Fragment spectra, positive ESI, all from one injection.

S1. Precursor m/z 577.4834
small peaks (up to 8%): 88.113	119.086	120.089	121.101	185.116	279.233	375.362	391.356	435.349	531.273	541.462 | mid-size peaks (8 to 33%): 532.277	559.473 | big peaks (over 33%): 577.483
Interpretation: Precursor loses H2O to 559.473, 2 H2O to 541.462. Low-mass fragments fit 119.086 C9H11+, 88.113 C5H14N+. No formula scored well. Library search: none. Retention time: 2.2 min.

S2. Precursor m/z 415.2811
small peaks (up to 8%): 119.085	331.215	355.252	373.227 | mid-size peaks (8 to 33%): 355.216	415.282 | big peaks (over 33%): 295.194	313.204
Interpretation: Ion formula probably C21H44KO5+. This ion alone may not settle the call. Some main peaks are unassigned, so the spectrum may be mixed. Retention time: 2.3 min.

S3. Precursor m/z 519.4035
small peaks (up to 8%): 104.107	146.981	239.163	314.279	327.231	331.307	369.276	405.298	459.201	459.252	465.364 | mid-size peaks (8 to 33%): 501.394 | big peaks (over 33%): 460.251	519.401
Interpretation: Precursor loses H2O to 501.394. Low-mass fragments fit 104.107 C5H14NO+. No formula scored well. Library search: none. Retention time: 2.3 min.

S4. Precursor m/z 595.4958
small peaks (up to 8%): 375.364 [C26H47O+]	393.370 [C26H49O2+]	405.371 [C27H49O2+ (C9H18O4 lost)] | mid-size peaks (8 to 33%): 391.354 [C26H47O2+]	435.347 [C27H47O4+ (C9H20O2 lost)]	463.379 [C29H51O4+ (C7H16O2 lost)]	535.188	535.304	560.476	577.420	578.488 | big peaks (over 33%): 559.474 [C36H63O4+ (2 H2O lost)]	577.481 [C36H65O5+ (H2O lost)]	595.491 [C36H67O6+ precursor]
Interpretation: C36H67O6+; most likely C36H66O6 as [M+H]+. No structure assigned. Retention time: 2.3 min.

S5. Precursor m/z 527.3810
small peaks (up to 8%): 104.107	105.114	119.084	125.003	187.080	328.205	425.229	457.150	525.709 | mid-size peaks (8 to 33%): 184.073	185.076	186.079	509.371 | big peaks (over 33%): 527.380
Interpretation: Precursor loses H2O to 509.371. Low-mass fragments fit 104.107 C5H14NO+. No formula scored well. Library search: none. Retention time: 2.3 min.

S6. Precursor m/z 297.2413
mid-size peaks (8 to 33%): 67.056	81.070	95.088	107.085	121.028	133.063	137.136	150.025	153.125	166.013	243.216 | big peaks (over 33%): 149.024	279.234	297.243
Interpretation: Ion formula probably C18H33O3+. Retention time: 2.4 min.

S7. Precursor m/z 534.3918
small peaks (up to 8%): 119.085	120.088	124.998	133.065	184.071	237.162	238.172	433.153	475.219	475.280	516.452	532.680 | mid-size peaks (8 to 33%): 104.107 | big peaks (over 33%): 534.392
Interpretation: Low-mass fragments fit 119.085 C9H11+, 104.107 C5H14NO+. No formula scored well. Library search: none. Retention time: 2.4 min.

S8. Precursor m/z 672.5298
small peaks (up to 8%): 89.059 [C4H9O2+]	133.085 [C6H13O3+]	177.112 [C8H17O4+]	184.073	371.227 [C16H35O9+]	489.354	568.334	613.351	617.477	655.341	655.500 [C34H71O11+ (NH3 lost)]	670.356 | mid-size peaks (8 to 33%): 459.280 [C20H43O11+] | big peaks (over 33%): 672.526 [C34H74NO11+ precursor]
Interpretation: C34H74NO11+; most likely C34H70O11 as [M+NH4]+. No structure assigned. Retention time: 2.4 min.
Ranked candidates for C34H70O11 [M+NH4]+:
  CCCCCCCCCCCCCCOCCOCCOCCOCCOCCOCCOCCOCCOCCOCCO 35%
  CCCCCCCCCCCCC(C)OCCOCCOCCOCCOCCOCCOCCOCCOCCOCCO (in silico) 5%
  not listed 60%

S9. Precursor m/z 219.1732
small peaks (up to 8%): 54.987	105.070 [C8H9+ (C7H14O lost)]	119.085 [C9H11+ (C6H12O lost)]	121.101 [C9H13+ (C6H10O lost)]	131.086 [C10H11+ (C5H12O lost)]	133.101 [C10H13+ (C5H10O lost)]	145.102 [C11H13+ (C4H10O lost)]	158.996	161.133 [C12H17+ (C3H6O lost)]	177.044 | mid-size peaks (8 to 33%): 98.975	159.032	203.143 [C14H19O+ (CH4 lost)] | big peaks (over 33%): 219.174 [C15H23O+ precursor]
Interpretation: Composition C15H23O+; not identified further. Retention time: 2.5 min.
Ranked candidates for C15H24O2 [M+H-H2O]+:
  3,5-Di-tert-butyl-4-hydroxybenzyl alcohol, CC(C)(C)c1cc(CO)cc(C(C)(C)C)c1O 30%
  not listed 70%

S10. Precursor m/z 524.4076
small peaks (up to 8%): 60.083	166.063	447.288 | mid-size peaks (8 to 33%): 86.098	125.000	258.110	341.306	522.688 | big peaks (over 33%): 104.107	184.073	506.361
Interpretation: Low-mass fragments fit 104.107 C5H14NO+, 86.098 C5H12N+. No formula scored well. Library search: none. Retention time: 2.5 min.

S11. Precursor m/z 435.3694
small peaks (up to 8%): 131.087	147.120	305.246	329.251	417.376 | mid-size peaks (8 to 33%): 81.071 [C6H9+]	89.061	133.086	291.231	293.242	381.320	399.328 | big peaks (over 33%): 239.148 [C10H23O6+ (C14H28 lost)]	417.336
Interpretation: Ion formula probably C24H51O6+. Retention time: 2.6 min.
Ranked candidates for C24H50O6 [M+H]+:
  CCCCCCCCCCCCCCOCCOCCOCCOCCOCCO 38%
  not listed 62%

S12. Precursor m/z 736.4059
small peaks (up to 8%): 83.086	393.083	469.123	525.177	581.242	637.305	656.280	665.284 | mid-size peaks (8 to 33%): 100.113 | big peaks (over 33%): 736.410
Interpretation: Low-mass fragments fit 100.113 C6H14N+, 83.086 C6H11+. No formula scored well. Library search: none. Retention time: 2.6 min.

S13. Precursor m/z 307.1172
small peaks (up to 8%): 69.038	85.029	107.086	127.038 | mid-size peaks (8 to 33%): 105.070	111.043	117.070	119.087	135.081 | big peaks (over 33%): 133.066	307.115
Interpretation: Composition C16H19O6+; not identified further. Retention time: 2.6 min.

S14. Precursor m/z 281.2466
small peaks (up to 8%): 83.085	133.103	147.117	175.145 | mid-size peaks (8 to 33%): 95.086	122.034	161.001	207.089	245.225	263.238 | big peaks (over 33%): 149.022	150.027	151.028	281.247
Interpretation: Precursor loses 2 H2O to 245.225. Low-mass fragments fit 95.086 C7H11+, 83.085 C6H11+. No formula scored well. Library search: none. Retention time: 2.9 min.

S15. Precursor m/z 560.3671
small peaks (up to 8%): 104.107 [C5H14NO+]	146.980	355.321 [C22H43O3+]	397.294 | big peaks (over 33%): 501.297 [C24H47NaO7P+ (C3H9N lost)]	560.370 [C27H56NNaO7P+ precursor]
Interpretation: C27H56NNaO7P+; most likely C27H56NO7P as [M+Na]+. No structure assigned. Likely class: Glycerophospholipids. Retention time: 2.9 min.

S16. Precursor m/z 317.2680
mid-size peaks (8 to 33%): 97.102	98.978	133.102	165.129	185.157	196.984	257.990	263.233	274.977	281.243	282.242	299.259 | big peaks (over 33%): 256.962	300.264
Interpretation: Ion formula probably C18H37O4+. A better scan would help confirm this. Retention time: 3.0 min.

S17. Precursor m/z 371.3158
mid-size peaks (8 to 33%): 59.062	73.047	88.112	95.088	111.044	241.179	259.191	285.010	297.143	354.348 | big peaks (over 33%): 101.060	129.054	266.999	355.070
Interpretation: Composition C22H43O4+; not identified further. Retention time: 3.0 min.

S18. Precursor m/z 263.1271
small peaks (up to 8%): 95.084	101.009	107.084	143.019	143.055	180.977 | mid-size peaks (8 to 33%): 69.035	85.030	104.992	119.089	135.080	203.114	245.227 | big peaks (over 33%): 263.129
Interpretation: Ion formula probably C15H19O4+. A better scan would help confirm this. Retention time: 3.1 min.

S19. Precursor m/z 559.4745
small peaks (up to 8%): 59.066	133.103	217.196 [C16H25+]	293.250	311.195	461.363 [C29H49O4+ (C7H14 lost)]	475.379 [C30H51O4+ (C6H12 lost)]	484.384	489.384	500.321	523.452 [C36H59O2+ (2 H2O lost)]	542.448 | mid-size peaks (8 to 33%): 541.464 [C36H61O3+ (H2O lost)] | big peaks (over 33%): 559.471 [C36H63O4+ precursor]
Interpretation: Ion formula probably C36H63O4+. A better scan would help confirm this. Retention time: 3.1 min.

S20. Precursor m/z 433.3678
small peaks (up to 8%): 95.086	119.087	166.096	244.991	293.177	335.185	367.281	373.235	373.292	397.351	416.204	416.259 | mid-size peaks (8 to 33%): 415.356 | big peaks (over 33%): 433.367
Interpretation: Precursor loses H2O to 415.356. Low-mass fragments fit 95.086 C7H11+. No formula scored well. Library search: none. Retention time: 3.1 min.

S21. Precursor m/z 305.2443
small peaks (up to 8%): 85.066 [C5H9O+]	95.086 [C7H11+]	121.102 [C9H13+ (C9H21NaO2 lost)]	147.116 [C11H15+ (C7H19NaO2 lost)] | mid-size peaks (8 to 33%): 109.099	228.963 | big peaks (over 33%): 305.244 [C18H34NaO2+ precursor]
Interpretation: Ion formula probably C18H34NaO2+. This ion alone may not settle the call. Retention time: 3.1 min.

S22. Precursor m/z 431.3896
small peaks (up to 8%): 69.071	97.104	161.033	243.017	311.298	312.300	330.244 | mid-size peaks (8 to 33%): 137.095 [C9H13O+]	413.344 | big peaks (over 33%): 165.090 [C10H13O2+]	431.390 [C29H51O2+ precursor]
Interpretation: Tentatively alpha-Tocopherol, Cc1c(C)c2c(c(C)c1O)CCC(C)(CCCC(C)CCCC(C)CCCC(C)C)O2 or a related isomer (C29H50O2, [M+H]+). Likely class: Prenol lipids. Retention time: 3.2 min.
Ranked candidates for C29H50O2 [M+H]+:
  alpha-Tocopherol, Cc1c(C)c2c(c(C)c1O)CCC(C)(CCCC(C)CCCC(C)CCCC(C)C)O2 61%
  COc1cc2c(c(C)c1C)OC(C)(CCCC(C)CCCC(C)CCCC(C)C)CC2 3%
  not listed 36%

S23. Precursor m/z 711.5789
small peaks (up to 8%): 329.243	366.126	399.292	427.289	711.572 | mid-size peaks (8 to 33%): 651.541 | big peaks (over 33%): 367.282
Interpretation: Probably MG 17:0, C20H40O4, as [2M+Na]+. This ion alone may not settle the call. Retention time: 3.2 min.

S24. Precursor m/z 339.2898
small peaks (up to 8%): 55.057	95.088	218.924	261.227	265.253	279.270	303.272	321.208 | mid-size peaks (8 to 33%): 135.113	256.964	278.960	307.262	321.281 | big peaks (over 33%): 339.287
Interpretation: Ion formula probably C21H39O3+. Retention time: 3.4 min.

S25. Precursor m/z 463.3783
small peaks (up to 8%): 151.073	165.054 [C9H9O3+]	167.071 [C9H11O3+]	177.090 [C11H13O2+]	342.014	353.274	361.261	389.302 [C25H41O3+ (C4H10O lost)] | mid-size peaks (8 to 33%): 403.355 [C27H47O2+ (C2H4O2 lost)]	417.376	445.370 [C29H49O3+ (H2O lost)] | big peaks (over 33%): 463.376 [C29H51O4+ precursor]
Interpretation: C29H51O4+; most likely C29H50O4 as [M+H]+. No structure assigned. Retention time: 3.4 min.
Ranked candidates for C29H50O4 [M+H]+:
  CC1=C(C)C(=O)C2(CCC(C)(O)CCCC(C)CCCC(C)CCCC(C)C)OC2(C)C1=O 12%
  Alpha-Tocospiro A, CC(=O)C1(O)C(C)=C(C)C(=O)C12CCC(C)(CCCC(C)CCCC(C)CCCC(C)C)O2 11%
  CC1=C(CCC(C)(O)CCCC(C)CCCC(C)CCCC(C)C)C(=O)C2(C)OC2(C)C1=O 11%
  CC(=O)C12OC(C)(CCCC(C)CCCC(C)CCCC(C)C)CCC1(O)C(=O)C(C)=C2C 5%
  CC1=C2CCC(C)(CCCC(C)CCCC(C)CCCC(C)C)OC23OC3(C)C(C)(O)C1=O 3%
  not listed 58%

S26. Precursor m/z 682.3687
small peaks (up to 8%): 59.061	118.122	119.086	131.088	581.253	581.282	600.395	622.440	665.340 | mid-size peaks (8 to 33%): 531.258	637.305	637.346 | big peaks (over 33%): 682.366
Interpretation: Precursor loses NH3 to 665.340, CH3NO to 637.346, C2H7N to 637.305. Low-mass fragments fit 119.086 C9H11+, 118.122 C6H16NO+, 59.061 C2H7N2+. Ranked ion formulas (unconfirmed): C33H56N5O6S2+ (94% of fragment height). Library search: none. Retention time: 3.5 min.

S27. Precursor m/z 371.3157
small peaks (up to 8%): 88.110	311.257 [C19H35O3+ (C3H8O lost)]	311.298 | mid-size peaks (8 to 33%): 59.060	101.059 [C5H9O2+]	111.044 [C6H7O2+]	147.066 [C6H11O4+]	241.178 [C14H25O3+ (C8H18O lost)]	266.994	268.264	326.003 | big peaks (over 33%): 129.054 [C6H9O3+]	259.187	371.317 [C22H43O4+ precursor]
Interpretation: Composition C22H43O4+; not identified further. A better scan would help confirm this. Retention time: 3.5 min.

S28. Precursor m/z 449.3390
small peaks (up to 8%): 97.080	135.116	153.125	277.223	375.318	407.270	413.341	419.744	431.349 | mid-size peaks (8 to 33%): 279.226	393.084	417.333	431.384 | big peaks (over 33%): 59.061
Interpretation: Low-mass fragments fit 59.061 C2H7N2+. Ranked ion formulas (unconfirmed): C26H45N2O4+ (44% of fragment height). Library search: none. Retention time: 3.5 min.

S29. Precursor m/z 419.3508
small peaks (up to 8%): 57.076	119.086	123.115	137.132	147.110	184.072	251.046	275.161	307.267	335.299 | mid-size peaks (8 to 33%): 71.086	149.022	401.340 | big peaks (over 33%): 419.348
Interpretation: Precursor loses H2O to 401.340. Low-mass fragments fit 137.132 C10H17+, 119.086 C9H11+, 71.086 C5H11+. Ranked ion formulas (unconfirmed): C25H48NaO3+ (54% of fragment height). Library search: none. Retention time: 3.6 min.

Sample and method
Run type: pooled QC
Project: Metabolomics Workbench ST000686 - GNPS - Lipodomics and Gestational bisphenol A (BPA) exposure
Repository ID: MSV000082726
